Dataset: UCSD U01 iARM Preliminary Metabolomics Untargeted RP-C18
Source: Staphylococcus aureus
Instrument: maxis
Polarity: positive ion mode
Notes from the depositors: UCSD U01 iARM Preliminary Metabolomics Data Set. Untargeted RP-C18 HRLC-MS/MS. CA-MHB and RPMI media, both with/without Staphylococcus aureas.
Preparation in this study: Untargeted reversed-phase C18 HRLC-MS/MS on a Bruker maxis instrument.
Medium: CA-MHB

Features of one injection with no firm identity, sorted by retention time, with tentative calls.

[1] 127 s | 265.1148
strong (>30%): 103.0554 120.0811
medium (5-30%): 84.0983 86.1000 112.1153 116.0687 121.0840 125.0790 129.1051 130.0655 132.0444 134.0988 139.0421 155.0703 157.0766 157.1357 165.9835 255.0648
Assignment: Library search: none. Formula: undetermined.

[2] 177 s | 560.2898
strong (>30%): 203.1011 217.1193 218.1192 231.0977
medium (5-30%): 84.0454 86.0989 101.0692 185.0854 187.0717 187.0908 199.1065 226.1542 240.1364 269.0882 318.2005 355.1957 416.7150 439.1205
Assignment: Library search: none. Formula: undetermined. Fragments with one fitting formula: 84.0454 C4H6NO+.

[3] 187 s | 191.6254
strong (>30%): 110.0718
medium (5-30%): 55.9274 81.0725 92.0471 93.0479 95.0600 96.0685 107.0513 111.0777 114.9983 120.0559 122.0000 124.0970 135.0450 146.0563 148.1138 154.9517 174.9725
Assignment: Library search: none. Formula: undetermined.

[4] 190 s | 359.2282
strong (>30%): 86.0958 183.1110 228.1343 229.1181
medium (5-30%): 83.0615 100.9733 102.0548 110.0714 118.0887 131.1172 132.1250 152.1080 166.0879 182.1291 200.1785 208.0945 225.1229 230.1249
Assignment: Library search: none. Formula: undetermined. Fragments with one fitting formula: 102.0548 C4H8NO2+, 86.0958 C5H12N+, 83.0615 C4H7N2+. Commonly read as 86.0958 (leucine or isoleucine immonium), though other structures fit.

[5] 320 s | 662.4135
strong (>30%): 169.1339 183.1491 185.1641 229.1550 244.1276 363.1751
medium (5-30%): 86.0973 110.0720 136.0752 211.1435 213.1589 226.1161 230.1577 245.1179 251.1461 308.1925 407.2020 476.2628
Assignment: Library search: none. Formula: undetermined. Fragments with one fitting formula: 86.0973 C5H12N+. Commonly read as 86.0973 (leucine or isoleucine immonium), though other structures fit.

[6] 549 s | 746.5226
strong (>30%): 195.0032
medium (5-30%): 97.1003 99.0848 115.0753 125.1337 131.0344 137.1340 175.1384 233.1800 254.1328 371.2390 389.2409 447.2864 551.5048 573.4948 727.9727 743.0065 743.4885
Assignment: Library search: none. Formula: undetermined. Fragments with one fitting formula: 137.1340 C10H17+, 125.1337 C9H17+, 97.1003 C7H13+.

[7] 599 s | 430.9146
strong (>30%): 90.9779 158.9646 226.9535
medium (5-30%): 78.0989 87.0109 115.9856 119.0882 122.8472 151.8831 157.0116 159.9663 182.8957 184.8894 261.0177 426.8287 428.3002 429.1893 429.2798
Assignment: Likely inorganic or metal-containing ion.
